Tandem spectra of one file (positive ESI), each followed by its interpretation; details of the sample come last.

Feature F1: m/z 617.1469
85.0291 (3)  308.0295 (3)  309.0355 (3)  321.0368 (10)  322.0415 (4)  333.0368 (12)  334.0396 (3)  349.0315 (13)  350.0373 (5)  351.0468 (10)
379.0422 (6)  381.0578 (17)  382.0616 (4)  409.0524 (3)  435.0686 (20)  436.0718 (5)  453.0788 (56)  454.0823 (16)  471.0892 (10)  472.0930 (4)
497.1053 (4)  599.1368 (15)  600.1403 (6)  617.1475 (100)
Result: [M+Na]+ of C27H30O15; probably 2''-O-rhamnosylisoorietin, CC1OC(OC2C(c3c(O)cc4oc(-c5ccc(O)c(O)c5)cc(=O)c4c3O)OC(CO)C(O)C2O)C(O)C(O)C1O or a near isomer. Retention 2.8 min.
Peak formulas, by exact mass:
- 617.1475 = C27H30NaO15+ precursor
- 599.1368 = C27H28NaO14+ loss of H2O
- 497.1053 = C23H22NaO11+
- 471.0892 = C21H20NaO11+
- 453.0788 = C21H18NaO10+
- 435.0686 = C21H16NaO9+
- 409.0524 = C19H14NaO9+
- 381.0578 = C18H14NaO8+
- 379.0422 = C18H12NaO8+
- 351.0468 = C17H12NaO7+
- 349.0315 = C17H10NaO7+
- 333.0368 = C17H10NaO6+
- 321.0368 = C16H10NaO6+
- 85.0291 = C4H5O2+
Ranked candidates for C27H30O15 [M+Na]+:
- 2''-O-rhamnosylisoorietin, CC1OC(OC2C(c3c(O)cc4oc(-c5ccc(O)c(O)c5)cc(=O)c4c3O)OC(CO)C(O)C2O)C(O)C(O)C1O (0.33)
- Orientin 2''-O-rhamnoside, CC1OC(OC2C(c3c(O)cc(O)c4c(=O)cc(-c5ccc(O)c(O)c5)oc34)OC(CO)C(O)C2O)C(O)C(O)C1O (0.04)
- not listed (0.63)

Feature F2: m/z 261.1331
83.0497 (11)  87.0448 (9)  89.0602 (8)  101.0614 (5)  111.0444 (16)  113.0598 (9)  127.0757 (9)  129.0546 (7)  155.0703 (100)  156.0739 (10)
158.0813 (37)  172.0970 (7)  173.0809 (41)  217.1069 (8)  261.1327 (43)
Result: Likely magnesium adduct ion: MgC12H19N3O2+. Retention 2.6 min.

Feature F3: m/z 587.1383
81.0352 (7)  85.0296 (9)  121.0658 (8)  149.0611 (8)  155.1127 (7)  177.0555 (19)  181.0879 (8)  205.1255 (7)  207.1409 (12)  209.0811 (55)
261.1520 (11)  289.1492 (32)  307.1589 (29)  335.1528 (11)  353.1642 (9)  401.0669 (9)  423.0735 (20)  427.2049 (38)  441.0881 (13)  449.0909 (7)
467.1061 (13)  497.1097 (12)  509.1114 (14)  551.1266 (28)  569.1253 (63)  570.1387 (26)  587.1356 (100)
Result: The ion is C26H28NaO14+. A better scan would help confirm this. Retention 2.6 min.

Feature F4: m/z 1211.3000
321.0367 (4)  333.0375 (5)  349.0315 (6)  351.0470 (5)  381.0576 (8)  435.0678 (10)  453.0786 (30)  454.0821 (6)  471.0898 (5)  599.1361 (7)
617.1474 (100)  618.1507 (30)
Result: The ion is C54H60NaO30+. Much of the strong signal is not assigned to this ion. Retention 2.8 min.

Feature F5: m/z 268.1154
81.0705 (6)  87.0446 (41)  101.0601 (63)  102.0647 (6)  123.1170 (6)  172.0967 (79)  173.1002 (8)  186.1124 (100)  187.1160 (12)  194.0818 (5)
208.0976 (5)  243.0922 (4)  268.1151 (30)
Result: Ion C11H19NNaO5+, likely [M+Na]+ of C11H19NO5; structure open. Likely class: Carboxylic acids and derivatives. This ion alone may not settle the call. Retention 2.6 min.
Peak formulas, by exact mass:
- 268.1151 = C11H19NNaO5+ precursor
- 208.0976 = C11H14NO3+ loss of H5NaO2
- 194.0818 = C10H12NO3+ loss of CH7NaO2
- 186.1124 = C9H16NO3+ loss of C2H3NaO2
- 172.0967 = C8H14NO3+ loss of C3H5NaO2
- 123.1170 = C9H15+
- 101.0601 = C5H9O2+
- 87.0446 = C4H7O2+
- 81.0705 = C6H9+

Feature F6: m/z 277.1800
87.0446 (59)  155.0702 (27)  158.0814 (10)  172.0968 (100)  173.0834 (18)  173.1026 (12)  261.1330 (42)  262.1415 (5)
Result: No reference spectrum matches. No formula scored well. Fragments with one fitting formula: 87.0446 C4H7O2+. Retention 2.6 min.

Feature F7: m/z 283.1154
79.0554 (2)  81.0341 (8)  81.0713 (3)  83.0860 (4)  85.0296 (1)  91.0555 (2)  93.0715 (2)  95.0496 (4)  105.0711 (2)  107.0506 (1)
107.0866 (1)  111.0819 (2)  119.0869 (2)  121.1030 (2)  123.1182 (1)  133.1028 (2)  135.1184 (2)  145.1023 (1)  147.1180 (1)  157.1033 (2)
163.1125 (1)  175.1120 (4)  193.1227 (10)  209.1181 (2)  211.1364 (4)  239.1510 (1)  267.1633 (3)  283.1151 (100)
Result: Best ion formula, uncertain: C12H20NaO6+. Retention 2.6 min.
Peak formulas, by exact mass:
- 283.1151 = C12H20NaO6+ precursor
- 209.1181 = C12H17O3+ loss of H3NaO3
- 163.1125 = C11H15O+
- 147.1180 = C11H15+
- 145.1023 = C11H13+
- 107.0866 = C8H11+
- 105.0711 = C8H9+
- 95.0496 = C6H7O+
- 85.0296 = C4H5O2+
- 83.0860 = C6H11+
- 81.0341 = C5H5O+
- 79.0554 = C6H7+

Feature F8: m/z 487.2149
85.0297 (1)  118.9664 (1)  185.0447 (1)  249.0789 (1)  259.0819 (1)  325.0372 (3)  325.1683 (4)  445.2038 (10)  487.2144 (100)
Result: Best ion formula, uncertain: C21H36NaO11+. Retention 2.6 min.
Peak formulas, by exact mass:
- 487.2144 = C21H36NaO11+ precursor
- 445.2038 = C19H34NaO10+ loss of C2H2O
- 259.0819 = C11H15O7+
- 185.0447 = C8H9O5+
Ranked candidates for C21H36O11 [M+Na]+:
- glas#3, CC(CCCCC=CC(=O)OC1OC(CO)C(O)C(O)C1O)OC1OC(C)C(O)CC1O (0.12)
- not listed (0.88)

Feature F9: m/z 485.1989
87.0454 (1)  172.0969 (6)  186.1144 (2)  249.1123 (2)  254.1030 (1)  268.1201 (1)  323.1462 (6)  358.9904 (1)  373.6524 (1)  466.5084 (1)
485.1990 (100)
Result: Best ion formula, uncertain: C21H34NaO11+. Retention 2.7 min.

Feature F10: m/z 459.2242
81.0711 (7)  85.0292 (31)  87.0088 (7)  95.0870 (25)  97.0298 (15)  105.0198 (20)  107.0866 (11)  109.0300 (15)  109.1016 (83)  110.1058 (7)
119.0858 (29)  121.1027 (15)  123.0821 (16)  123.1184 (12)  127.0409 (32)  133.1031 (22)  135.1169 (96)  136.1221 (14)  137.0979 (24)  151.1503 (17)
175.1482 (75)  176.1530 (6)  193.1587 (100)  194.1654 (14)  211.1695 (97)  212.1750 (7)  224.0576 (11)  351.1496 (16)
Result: Tentatively CC1=CC(=O)CC(C)(C)C1CCC(C)OC1OC(COC(=O)CC(=O)O)C(O)C(O)C1O or a related isomer (C22H34O10, [M+H]+). Retention 2.6 min.
Peak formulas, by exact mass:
- 211.1695 = C13H23O2+
- 193.1587 = C13H21O+
- 175.1482 = C13H19+
- 135.1169 = C10H15+
- 119.0858 = C9H11+
- 109.1016 = C8H13+
- 107.0866 = C8H11+
- 87.0088 = C3H3O3+
- 85.0292 = C4H5O2+
Ranked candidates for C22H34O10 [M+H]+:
- CC1=CC(=O)CC(C)(C)C1CCC(C)OC1OC(COC(=O)CC(=O)O)C(O)C(O)C1O (0.68)
- not listed (0.32)

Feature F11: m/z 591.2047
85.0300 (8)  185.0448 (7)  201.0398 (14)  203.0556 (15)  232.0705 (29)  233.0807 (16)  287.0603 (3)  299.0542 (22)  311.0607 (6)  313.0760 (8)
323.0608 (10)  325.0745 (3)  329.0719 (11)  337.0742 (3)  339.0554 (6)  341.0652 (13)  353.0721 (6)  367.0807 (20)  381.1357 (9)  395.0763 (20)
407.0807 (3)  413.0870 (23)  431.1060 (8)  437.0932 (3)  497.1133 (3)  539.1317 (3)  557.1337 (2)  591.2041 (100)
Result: Tentatively Guaiacylglycerol beta-sinapyl ether 7-O-glucoside, COc1cc(C(OC2OC(CO)C(O)C(O)C2O)C(CO)Oc2c(OC)cc(C=CCO)cc2OC)ccc1O or a related isomer (C27H36O13, [M+Na]+). Retention 2.6 min.
Peak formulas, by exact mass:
- 591.2041 = C27H36NaO13+ precursor
- 413.0870 = C19H18NaO9+
- 407.0807 = C13H20NaO13+
- 367.0807 = C18H16NaO7+
- 353.0721 = C12H17O12+
- 341.0652 = C16H14NaO7+
- 337.0742 = C10H18NaO11+
- 329.0719 = C10H17O12+
- 325.0745 = C9H18NaO11+
- 323.0608 = C11H15O11+
- 311.0607 = C10H15O11+
- 299.0542 = C14H12NaO6+
- 287.0603 = C8H15O11+
- 233.0807 = C13H13O4+
- 232.0705 = C11H13NaO4+•
- 203.0556 = C8H11O6+
- 201.0398 = C8H9O6+
- 185.0448 = C8H9O5+
Ranked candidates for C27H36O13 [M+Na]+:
- Guaiacylglycerol beta-sinapyl ether 7-O-glucoside, COc1cc(C(OC2OC(CO)C(O)C(O)C2O)C(CO)Oc2c(OC)cc(C=CCO)cc2OC)ccc1O (0.24)
- COc1cc(C(O)C(COC2OC(CO)C(O)C(O)C2O)Oc2c(OC)cc(C=CCO)cc2OC)ccc1O (0.05)
- Citrusin B, COc1cc(C(O)C(CO)Oc2c(OC)cc(C=CCO)cc2OC)ccc1OC1OC(CO)C(O)C(O)C1O (0.04)
- not listed (0.67)

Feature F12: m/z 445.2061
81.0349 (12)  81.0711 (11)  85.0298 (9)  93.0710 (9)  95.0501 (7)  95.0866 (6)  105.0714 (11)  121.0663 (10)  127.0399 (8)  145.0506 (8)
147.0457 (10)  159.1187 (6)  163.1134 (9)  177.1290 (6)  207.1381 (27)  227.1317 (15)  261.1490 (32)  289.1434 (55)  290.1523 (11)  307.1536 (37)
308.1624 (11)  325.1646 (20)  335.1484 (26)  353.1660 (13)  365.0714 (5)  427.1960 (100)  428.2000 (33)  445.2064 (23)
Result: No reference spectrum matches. No formula scored well. Precursor loses H2O to 427.1960. Fragments with one fitting formula: 127.0399 C6H7O3+, 95.0501 C6H7O+. Retention 2.7 min.

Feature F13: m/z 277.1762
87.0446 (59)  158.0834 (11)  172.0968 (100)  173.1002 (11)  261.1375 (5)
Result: Best ion formula, uncertain: C12H25N2O5+. Retention 2.7 min.
Peak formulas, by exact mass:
- 172.0968 = C8H14NO3+
- 158.0834 = C10H10N2+•
- 87.0446 = C4H7O2+

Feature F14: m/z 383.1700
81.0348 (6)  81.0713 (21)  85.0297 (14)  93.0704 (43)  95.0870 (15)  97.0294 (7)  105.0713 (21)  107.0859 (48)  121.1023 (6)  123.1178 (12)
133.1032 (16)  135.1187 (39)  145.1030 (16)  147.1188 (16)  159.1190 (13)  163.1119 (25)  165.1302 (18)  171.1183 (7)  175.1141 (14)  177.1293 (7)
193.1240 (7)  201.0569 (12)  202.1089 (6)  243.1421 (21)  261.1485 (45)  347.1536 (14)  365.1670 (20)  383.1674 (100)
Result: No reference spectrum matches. No formula scored well. Fragments with one fitting formula: 123.1178 C9H15+, 107.0859 C8H11+, 93.0704 C7H9+. Retention 2.7 min.

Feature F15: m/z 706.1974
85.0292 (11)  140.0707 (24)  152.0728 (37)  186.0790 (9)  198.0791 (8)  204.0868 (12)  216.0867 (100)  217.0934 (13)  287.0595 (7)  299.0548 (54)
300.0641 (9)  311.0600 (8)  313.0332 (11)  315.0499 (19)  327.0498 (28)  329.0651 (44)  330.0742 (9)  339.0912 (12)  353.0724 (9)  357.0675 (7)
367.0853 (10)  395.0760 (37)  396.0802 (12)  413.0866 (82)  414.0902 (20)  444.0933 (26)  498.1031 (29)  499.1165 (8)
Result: Best ion formula, uncertain: C32H36NO17+. Retention 2.7 min.
Peak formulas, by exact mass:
- 498.1031 = C24H20NO11+
- 444.0933 = C21H18NO10+
- 413.0866 = C21H17O9+
- 395.0760 = C21H15O8+
- 357.0675 = C11H17O13+
- 353.0724 = C12H17O12+
- 339.0912 = C22H13NO3+•
- 329.0651 = C17H13O7+
- 327.0498 = C17H11O7+
- 315.0499 = C16H11O7+
- 299.0548 = C16H11O6+
- 216.0867 = C9H14NO5+
- 204.0868 = C8H14NO5+
- 140.0707 = C7H10NO2+
- 85.0292 = C4H5O2+

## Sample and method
Organism: Zea mays
Acquired on: Q-Exactive
Method: Q-Exactive LC-MS/MS
Health: healthy
Data set: 3D-Maize I
MassIVE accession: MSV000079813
